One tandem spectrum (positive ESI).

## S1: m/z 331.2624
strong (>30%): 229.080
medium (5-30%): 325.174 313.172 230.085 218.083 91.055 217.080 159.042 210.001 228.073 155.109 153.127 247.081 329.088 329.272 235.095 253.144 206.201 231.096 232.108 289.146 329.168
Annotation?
Best ion formula, uncertain: C20H36NaO2+. This ion alone may not settle the call. Some main peaks are unassigned, so the spectrum may be mixed. RT = 5.0 min

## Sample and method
Source: Cyanobacteria
Acquired on: maXis
Preparation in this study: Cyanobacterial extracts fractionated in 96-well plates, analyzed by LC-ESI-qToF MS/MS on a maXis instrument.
Method: LC-ESI-qToF MS/MS, maXis
Title: Cyanobacteria
